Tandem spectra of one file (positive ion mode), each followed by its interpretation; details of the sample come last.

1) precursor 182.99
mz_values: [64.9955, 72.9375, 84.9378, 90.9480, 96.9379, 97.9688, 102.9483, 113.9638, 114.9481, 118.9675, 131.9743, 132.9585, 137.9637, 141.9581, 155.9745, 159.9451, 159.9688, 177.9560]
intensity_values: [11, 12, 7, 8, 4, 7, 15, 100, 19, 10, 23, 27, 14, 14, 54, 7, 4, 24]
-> Likely inorganic or metal-containing ion. Estimated probability 0.80. It comes off at 216 s.

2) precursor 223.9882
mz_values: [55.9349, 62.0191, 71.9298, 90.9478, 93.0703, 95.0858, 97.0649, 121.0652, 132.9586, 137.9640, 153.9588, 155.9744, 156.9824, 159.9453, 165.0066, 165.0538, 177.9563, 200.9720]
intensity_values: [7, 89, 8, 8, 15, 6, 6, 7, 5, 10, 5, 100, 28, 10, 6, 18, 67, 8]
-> Likely inorganic or metal-containing ion. Estimated probability 0.80. It comes off at 216 s.

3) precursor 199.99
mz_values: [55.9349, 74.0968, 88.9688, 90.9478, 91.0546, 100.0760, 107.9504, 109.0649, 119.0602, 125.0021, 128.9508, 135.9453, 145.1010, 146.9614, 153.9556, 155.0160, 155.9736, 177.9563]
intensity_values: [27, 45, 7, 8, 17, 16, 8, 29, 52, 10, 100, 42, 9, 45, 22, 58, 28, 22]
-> Reads as iron adduct ion (FeC4H13O3Cl+). Estimated probability 0.94. It comes off at 216 s.

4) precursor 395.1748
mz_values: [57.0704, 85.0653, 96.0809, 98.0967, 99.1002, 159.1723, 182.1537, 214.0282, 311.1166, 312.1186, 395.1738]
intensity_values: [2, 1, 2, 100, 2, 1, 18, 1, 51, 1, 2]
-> Fragments with one fitting formula: 98.0967 C6H12N+. Formula: undetermined. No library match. It comes off at 216 s.

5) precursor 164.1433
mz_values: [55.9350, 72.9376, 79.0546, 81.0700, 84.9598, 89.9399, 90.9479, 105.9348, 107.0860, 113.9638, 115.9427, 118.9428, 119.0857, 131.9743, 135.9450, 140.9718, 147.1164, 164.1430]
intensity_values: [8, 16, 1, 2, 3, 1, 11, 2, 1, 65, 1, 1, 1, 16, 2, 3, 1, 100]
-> Likely inorganic or metal-containing ion. Estimated probability 0.80. It comes off at 216 s.

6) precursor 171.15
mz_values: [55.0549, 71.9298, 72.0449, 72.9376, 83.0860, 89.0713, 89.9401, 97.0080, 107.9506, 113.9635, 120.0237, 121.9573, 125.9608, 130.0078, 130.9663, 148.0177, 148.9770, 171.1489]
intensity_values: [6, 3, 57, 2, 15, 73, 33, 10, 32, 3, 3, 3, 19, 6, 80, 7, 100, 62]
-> Fragments with one fitting formula: 89.0713 C3H9N2O+, 83.0860 C6H11+, 72.0449 C3H6NO+. Formula: undetermined. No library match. It comes off at 217 s.

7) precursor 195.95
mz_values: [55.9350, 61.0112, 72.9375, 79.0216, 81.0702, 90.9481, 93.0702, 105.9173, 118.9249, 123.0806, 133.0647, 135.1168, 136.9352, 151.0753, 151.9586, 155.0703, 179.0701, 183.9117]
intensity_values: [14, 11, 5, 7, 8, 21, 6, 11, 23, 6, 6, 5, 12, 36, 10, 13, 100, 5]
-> Reads as iron adduct ion (FeC4H4N4S+). A better scan would help confirm this. Estimated probability 0.95. It comes off at 217 s.

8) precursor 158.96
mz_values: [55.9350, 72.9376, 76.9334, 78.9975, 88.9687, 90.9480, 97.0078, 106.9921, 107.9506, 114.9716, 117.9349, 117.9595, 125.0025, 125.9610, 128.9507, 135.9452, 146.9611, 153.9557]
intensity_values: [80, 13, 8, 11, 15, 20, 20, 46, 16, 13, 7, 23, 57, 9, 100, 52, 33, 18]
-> Likely inorganic or metal-containing ion. Estimated probability 0.80. It comes off at 217 s.

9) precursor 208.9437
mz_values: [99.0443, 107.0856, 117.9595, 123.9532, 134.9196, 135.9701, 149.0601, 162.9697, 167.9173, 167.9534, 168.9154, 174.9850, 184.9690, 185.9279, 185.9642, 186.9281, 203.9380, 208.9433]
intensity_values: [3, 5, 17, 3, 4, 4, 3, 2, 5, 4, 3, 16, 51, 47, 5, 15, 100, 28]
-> Likely inorganic or metal-containing ion. Estimated probability 0.80. It comes off at 217 s.

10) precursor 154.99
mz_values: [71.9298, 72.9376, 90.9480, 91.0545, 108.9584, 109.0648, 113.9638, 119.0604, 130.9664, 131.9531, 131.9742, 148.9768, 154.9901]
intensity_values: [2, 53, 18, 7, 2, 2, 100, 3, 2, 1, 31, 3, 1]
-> Likely inorganic or metal-containing ion. Estimated probability 0.80. It comes off at 217 s.

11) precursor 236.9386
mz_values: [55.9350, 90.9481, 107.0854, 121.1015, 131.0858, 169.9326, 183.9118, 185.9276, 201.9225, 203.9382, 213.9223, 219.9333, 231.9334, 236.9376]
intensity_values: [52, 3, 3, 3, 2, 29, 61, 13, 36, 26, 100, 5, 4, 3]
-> Likely inorganic or metal-containing ion. Estimated probability 0.80. It comes off at 218 s.

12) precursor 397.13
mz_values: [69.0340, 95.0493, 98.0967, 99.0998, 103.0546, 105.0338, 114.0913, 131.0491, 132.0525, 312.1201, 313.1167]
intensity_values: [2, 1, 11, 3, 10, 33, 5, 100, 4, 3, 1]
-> Fragments with one fitting formula: 103.0546 C8H7+, 98.0967 C6H12N+. Formula: undetermined. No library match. It comes off at 218 s.

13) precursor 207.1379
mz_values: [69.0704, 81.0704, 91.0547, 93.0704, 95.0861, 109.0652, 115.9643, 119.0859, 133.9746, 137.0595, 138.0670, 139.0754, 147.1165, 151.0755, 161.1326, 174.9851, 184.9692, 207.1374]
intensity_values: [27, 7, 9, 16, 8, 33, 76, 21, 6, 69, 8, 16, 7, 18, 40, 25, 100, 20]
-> Fragments with one fitting formula: 151.0755 C9H11O2+, 139.0754 C8H11O2+, 119.0859 C9H11+, 109.0652 C7H9O+, 95.0861 C7H11+, 93.0704 C7H9+, 91.0547 C7H7+, 81.0704 C6H9+, 69.0704 C5H9+. Formula: undetermined. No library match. It comes off at 219 s.

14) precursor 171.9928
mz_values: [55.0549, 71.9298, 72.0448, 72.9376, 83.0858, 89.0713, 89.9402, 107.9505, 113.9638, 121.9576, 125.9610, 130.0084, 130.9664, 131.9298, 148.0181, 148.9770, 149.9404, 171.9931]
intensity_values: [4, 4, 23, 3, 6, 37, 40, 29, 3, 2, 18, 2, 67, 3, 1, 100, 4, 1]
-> Likely inorganic or metal-containing ion. Estimated probability 0.80. It comes off at 219 s.

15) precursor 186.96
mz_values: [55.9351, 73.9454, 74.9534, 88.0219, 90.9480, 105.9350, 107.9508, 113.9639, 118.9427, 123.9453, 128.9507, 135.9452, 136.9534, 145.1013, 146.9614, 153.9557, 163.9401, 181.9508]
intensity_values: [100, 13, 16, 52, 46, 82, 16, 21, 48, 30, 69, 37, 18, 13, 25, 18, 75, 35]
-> Likely inorganic or metal-containing ion. Estimated probability 0.80. It comes off at 219 s.

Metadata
Sample origin: Euphorbiaceae
MS platform: Q-Exactive Plus
Preparation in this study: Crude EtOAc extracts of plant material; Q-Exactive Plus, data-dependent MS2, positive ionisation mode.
Setting: New Caledonia
Extract: ethyl acetate
Material: plant crude extract
Method: Q-Exactive Plus, ddMS2, positive mode
Study: New Caledonian Euphorbiaceae part1
Accession: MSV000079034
